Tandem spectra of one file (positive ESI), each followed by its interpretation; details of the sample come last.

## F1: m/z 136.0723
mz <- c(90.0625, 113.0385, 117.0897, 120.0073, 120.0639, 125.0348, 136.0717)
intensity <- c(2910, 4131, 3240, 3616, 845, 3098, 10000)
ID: Tentative composition C6H11NNaO+. This scan alone may not settle the call. Much of the strong signal is not assigned to this ion. RT = 88 s

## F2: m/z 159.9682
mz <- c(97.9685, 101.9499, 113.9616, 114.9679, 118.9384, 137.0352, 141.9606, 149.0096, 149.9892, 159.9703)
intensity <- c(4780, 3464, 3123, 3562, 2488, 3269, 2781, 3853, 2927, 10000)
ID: Reads as inorganic or metal-containing ion. This scan alone may not settle the call. RT = 54 s

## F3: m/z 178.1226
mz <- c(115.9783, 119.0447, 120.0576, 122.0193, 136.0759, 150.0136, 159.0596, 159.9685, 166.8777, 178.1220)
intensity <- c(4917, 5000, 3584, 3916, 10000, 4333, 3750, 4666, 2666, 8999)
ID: Ion C11H16NO+, likely [M+H]+ of C11H15NO; structure open. Much of the strong signal is not assigned to this ion. RT = 94 s

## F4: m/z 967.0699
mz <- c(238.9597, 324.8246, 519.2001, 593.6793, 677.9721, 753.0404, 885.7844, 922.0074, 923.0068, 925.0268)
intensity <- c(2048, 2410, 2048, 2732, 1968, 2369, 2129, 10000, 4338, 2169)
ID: Losses from the precursor: C3H6 to 925.0268, C2H7N to 922.0074. RT = 115 s

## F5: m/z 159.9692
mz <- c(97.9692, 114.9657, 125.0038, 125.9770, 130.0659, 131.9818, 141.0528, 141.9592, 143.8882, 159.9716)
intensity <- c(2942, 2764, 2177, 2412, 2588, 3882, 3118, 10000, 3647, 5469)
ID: Reads as inorganic or metal-containing ion. This scan alone may not settle the call. RT = 48 s

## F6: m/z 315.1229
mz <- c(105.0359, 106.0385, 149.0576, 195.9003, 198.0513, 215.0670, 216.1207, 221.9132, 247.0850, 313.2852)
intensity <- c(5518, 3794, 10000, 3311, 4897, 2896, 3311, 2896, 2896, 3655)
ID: Tentative composition C18H19O5+. Much of the strong signal is not assigned to this ion. RT = 124 s

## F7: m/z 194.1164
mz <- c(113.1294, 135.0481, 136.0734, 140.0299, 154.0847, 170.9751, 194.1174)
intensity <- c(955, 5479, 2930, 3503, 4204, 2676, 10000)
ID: Tentative composition C11H16NO2+. RT = 103 s

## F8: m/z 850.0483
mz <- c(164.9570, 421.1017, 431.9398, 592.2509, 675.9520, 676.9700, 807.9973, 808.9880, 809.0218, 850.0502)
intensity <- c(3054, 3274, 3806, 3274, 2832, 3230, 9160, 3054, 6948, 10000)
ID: Losses from the precursor: C3H6 to 807.9973. RT = 58 s

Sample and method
Source: Homo sapiens
Instrument: maXis
Study design: Forensic study of skin chemistry from swabs of volunteers' hands (fingers and palm) and of their personal objects such as phones, keys and wallets. Samples come from many healthy volunteers, analysed by LC-MS/MS.
This injection: extract: ethanol-water (1:1); method: C18 reverse phase, ESI positive, maXis Impact HD; material: skin swab, pinky finger
Project: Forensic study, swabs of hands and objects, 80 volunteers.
